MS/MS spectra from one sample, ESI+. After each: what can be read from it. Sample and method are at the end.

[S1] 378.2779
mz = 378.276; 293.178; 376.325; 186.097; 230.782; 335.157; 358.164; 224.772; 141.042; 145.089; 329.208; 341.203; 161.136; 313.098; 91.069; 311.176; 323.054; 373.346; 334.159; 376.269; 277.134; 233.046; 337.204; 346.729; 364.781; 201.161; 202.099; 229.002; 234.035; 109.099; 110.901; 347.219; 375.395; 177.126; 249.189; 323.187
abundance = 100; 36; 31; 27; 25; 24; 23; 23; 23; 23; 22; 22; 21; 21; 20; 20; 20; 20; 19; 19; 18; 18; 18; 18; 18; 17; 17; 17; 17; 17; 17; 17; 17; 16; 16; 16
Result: Best ion formula, uncertain: C24H37NNaO+. This ion alone may not settle the call. Some main peaks are unassigned, so the spectrum may be mixed. RT 8.1 min.

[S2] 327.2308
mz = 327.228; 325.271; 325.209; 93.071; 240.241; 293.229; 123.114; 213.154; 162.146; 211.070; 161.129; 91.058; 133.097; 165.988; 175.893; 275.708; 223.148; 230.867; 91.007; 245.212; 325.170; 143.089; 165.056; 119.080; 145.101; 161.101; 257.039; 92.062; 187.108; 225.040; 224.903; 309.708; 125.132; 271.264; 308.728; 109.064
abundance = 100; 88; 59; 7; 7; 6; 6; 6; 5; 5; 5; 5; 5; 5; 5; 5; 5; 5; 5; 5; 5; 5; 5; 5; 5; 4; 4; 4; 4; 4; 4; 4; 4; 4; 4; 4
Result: The ion is C20H32NaO2+. This ion alone may not settle the call. Some main peaks are unassigned, so the spectrum may be mixed. RT 8.2 min.

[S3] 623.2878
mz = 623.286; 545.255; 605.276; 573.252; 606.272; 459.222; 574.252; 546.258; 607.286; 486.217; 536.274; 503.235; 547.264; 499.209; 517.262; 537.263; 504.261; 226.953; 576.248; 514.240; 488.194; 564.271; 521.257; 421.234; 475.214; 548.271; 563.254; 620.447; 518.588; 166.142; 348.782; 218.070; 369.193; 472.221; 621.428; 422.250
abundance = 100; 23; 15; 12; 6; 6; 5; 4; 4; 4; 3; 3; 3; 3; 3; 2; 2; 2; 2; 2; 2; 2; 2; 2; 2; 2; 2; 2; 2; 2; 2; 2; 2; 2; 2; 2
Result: Ion C36H39N4O6+, likely [M+H]+ of C36H38N4O6; structure open. Class: Tetrapyrroles and derivatives. This scan alone may not settle the call. (p = 0.89). RT 9.3 min.
Fragment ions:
- 218.070 C14H8N3+
- 472.221 C28H30N3O4+
- 486.217 C32H28N3O2+
- 488.194 C31H26N3O3+
- 499.209 C31H31O6+
- 503.235 C33H31N2O3+
- 504.261 C33H34N3O2+
- 514.240 C35H32NO3+
- 521.257 C32H33N4O3+
- 545.255 C34H33N4O3+
- 563.254 C35H35N2O5+
- 573.252 C35H33N4O4+
- 576.248 C35H34N3O5+
- 605.276 C36H37N4O5+
- 623.286 C36H39N4O6+ (precursor)

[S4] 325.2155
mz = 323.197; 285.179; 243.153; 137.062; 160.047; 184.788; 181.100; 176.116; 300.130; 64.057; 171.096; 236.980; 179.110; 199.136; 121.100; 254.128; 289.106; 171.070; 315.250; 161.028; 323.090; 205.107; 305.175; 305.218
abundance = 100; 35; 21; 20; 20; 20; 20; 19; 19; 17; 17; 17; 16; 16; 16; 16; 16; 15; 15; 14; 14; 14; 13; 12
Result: The ion is C20H30NaO2+. This ion alone may not settle the call. RT 7.6 min.

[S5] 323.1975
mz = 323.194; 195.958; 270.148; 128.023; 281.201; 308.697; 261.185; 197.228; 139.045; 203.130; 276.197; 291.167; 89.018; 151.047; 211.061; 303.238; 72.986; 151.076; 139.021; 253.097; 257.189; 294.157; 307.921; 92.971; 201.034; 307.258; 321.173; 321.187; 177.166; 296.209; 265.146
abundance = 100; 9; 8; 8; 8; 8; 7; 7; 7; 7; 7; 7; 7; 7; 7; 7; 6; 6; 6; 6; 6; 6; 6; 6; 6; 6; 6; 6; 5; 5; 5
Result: Best ion formula, uncertain: C20H28NaO2+. This ion alone may not settle the call. RT 7.6 min.

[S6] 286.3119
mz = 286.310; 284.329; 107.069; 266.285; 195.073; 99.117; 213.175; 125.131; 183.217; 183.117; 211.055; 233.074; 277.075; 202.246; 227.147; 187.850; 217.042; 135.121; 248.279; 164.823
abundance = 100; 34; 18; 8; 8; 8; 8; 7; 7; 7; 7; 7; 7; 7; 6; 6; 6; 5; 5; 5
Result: Best ion formula, uncertain: C18H40NO+. This scan alone may not settle the call. RT 7.0 min.

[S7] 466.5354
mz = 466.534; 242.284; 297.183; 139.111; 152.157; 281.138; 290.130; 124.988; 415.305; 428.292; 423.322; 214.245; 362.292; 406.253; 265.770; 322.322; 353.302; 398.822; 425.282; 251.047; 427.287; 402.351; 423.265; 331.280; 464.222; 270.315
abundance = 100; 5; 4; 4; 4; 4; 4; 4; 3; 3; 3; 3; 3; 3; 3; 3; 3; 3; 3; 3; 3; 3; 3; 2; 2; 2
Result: Best ion formula, uncertain: C32H68N+. RT 9.4 min.

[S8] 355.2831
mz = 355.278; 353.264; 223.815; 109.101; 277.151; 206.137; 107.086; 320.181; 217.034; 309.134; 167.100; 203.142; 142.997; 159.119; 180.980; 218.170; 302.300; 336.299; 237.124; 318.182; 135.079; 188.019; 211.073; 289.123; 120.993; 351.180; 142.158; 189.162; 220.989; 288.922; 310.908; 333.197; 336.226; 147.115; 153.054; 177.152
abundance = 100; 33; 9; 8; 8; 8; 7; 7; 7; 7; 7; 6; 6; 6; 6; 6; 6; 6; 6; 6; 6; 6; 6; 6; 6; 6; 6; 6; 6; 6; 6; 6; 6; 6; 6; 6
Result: The ion is C19H40NaO4+. This ion alone may not settle the call. RT 7.2 min.

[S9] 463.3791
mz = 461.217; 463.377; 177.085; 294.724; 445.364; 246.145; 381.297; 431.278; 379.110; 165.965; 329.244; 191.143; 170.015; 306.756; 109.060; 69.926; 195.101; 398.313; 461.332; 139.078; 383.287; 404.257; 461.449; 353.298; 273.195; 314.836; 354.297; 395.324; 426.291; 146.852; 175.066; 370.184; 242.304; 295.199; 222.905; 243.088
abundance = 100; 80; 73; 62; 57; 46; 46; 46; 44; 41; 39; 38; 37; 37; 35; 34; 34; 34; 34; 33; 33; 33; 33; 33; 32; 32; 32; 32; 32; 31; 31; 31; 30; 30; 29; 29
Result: Best ion formula, uncertain: C29H51O4+. This scan alone may not settle the call. Some main peaks are unassigned, so the spectrum may be mixed. RT 9.2 min.

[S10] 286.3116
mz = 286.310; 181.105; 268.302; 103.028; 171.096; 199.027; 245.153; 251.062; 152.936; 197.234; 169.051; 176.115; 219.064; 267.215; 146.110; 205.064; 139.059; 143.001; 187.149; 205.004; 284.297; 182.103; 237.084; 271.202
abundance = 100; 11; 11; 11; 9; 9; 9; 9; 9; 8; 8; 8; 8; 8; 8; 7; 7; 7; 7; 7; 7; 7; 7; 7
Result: Best ion formula, uncertain: C18H40NO+. This scan alone may not settle the call. RT 7.6 min.

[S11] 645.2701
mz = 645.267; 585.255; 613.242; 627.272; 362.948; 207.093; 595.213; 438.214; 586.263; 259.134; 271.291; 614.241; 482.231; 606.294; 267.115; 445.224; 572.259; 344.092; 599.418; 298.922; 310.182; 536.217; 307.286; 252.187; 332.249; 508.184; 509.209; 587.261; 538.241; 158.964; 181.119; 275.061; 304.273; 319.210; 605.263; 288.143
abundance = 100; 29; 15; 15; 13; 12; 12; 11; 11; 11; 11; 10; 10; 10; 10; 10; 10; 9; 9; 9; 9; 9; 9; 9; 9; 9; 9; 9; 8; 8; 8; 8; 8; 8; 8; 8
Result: Ion C36H38N4NaO6+, likely [M+Na]+ of C36H38N4O6; structure open. This ion alone may not settle the call. (p = 0.86). RT 9.3 min.
Fragment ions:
- 207.093 C14H11N2+
- 259.134 C16H19O3+
- 310.182 C20H24NO2+
- 585.255 C36H33N4O4+
- 605.263 C35H38N2NaO6+
- 613.242 C35H34N4NaO5+
- 645.267 C36H38N4NaO6+ (precursor)

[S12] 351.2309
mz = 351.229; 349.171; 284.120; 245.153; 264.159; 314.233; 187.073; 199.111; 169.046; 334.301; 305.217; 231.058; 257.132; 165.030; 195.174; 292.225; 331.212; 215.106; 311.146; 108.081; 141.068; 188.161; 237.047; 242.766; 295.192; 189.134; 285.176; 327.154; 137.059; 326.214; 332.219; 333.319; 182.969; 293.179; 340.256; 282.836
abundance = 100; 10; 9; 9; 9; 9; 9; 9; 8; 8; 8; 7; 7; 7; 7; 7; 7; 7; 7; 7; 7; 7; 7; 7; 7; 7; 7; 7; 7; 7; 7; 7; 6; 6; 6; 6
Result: The ion is C22H32NaO2+. This ion alone may not settle the call. RT 7.9 min.

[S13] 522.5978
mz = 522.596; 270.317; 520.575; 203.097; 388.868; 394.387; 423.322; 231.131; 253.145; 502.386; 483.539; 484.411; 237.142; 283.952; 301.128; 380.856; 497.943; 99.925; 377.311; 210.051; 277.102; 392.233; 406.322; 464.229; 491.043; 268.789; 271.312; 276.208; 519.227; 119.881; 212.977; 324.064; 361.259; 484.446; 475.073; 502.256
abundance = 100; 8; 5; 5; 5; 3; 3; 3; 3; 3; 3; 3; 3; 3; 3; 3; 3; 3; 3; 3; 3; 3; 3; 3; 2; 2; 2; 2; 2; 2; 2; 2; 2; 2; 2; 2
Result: Best ion formula, uncertain: C36H76N+. RT 9.4 min.

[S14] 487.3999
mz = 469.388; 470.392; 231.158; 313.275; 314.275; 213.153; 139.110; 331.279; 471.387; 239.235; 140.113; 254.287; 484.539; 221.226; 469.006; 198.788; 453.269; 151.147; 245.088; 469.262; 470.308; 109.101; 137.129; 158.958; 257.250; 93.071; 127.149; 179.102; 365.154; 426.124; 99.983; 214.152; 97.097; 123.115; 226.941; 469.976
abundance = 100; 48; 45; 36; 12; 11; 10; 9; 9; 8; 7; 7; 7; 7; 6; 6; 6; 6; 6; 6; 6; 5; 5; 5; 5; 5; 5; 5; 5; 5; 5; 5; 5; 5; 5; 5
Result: Best ion formula, uncertain: C28H55O6+. (p = 0.62). RT 9.5 min.
Fragment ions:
- 93.071 C7H9+
- 109.101 C8H13+
- 127.149 C9H19+
- 151.147 C11H19+
- 221.226 C16H29+
- 231.158 C12H23O4+
- 239.235 C16H31O+
- 257.250 C16H33O2+
- 313.275 C19H37O3+
- 469.388 C28H53O5+

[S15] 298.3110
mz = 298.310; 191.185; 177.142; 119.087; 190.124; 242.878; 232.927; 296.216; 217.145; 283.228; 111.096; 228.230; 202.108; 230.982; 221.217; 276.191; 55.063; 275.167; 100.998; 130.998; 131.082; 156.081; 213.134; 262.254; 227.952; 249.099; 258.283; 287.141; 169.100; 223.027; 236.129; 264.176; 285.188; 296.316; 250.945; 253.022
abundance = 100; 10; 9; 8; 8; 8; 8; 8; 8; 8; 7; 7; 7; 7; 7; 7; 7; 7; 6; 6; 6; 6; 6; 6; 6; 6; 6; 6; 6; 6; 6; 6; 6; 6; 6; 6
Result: The ion is C19H40NO+. This scan alone may not settle the call. RT 8.6 min.

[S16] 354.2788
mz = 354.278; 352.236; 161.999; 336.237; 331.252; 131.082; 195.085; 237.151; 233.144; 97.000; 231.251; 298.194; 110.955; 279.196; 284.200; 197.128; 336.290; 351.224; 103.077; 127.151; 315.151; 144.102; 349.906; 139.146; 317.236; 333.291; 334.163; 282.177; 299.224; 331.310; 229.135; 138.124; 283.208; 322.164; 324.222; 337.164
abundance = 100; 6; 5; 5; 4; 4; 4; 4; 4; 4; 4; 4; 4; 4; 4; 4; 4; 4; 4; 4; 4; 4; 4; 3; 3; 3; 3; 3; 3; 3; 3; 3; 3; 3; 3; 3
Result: The ion is C22H37NNaO+. This ion alone may not settle the call. RT 8.5 min.

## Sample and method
Organism or sample type: Cyanobacteria
Instrument: maXis
Study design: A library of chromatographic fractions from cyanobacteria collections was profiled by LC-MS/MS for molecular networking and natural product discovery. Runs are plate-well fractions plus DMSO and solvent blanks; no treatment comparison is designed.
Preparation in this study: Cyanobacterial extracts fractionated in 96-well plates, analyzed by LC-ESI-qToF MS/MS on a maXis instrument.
Sample metadata: method: LC-ESI-qToF MS/MS, maXis
Data set: Cyanobacteria
MassIVE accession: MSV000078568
